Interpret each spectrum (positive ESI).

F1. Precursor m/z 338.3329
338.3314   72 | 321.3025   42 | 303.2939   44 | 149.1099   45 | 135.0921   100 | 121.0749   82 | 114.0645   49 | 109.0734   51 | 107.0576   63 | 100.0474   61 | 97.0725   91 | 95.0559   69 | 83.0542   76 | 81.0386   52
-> By mass alone: 135.0921 C8H11N2+. Formula: undetermined. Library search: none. Observed at 6.8 min.

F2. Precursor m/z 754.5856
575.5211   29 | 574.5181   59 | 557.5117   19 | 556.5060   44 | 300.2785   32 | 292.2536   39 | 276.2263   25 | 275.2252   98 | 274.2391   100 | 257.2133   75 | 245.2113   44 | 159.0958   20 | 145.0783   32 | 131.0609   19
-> Formula: undetermined. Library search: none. Observed at 6.8 min.

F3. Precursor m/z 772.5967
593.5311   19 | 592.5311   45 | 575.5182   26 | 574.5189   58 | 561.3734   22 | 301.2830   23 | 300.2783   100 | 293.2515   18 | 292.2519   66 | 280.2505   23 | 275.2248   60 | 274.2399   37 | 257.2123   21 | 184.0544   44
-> Losses from the precursor: C6H12O6 to 592.5311. Formula: undetermined. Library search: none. Observed at 6.8 min.

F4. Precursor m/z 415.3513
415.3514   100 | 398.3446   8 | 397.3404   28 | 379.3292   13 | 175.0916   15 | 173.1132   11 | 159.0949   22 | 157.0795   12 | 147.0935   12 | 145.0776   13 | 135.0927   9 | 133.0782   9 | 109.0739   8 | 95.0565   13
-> Losses from the precursor: H2O to 397.3404, 2 H2O to 379.3292. Formula: undetermined. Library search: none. Observed at 6.8 min.

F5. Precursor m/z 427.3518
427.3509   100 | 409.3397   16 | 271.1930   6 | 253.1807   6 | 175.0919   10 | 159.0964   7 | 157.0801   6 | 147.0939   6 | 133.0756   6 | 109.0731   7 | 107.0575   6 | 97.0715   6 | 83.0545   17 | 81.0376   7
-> Losses from the precursor: H2O to 409.3397. By mass alone: 133.0756 C8H9N2+. Formula: undetermined. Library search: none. Observed at 6.8 min.

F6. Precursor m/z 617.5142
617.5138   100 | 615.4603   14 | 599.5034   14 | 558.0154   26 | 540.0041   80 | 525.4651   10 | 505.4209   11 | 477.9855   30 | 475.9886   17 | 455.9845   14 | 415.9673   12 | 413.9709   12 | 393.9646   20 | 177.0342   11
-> Losses from the precursor: H2O to 599.5034. Formula: undetermined. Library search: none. Observed at 6.9 min.

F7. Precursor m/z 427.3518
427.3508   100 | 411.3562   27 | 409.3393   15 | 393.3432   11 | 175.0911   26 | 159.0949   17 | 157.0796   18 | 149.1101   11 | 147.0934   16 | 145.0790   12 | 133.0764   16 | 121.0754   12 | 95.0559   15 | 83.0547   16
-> Losses from the precursor: H2O to 409.3393. By mass alone: 133.0764 C8H9N2+. Formula: undetermined. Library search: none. Observed at 6.9 min.

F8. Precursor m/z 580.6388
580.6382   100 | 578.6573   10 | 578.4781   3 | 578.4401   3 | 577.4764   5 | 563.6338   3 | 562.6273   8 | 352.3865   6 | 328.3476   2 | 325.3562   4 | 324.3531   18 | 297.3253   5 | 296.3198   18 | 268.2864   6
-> Losses from the precursor: H2O to 562.6273. Formula: undetermined. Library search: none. Observed at 6.9 min.

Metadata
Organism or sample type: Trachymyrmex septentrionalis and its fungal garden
Acquired on: impact HD
This injection: latitude and longitude as deposited: 39.71 N, 74.66 W; material: fungus garden; extract: dichloromethane:methanol 2:1
Project: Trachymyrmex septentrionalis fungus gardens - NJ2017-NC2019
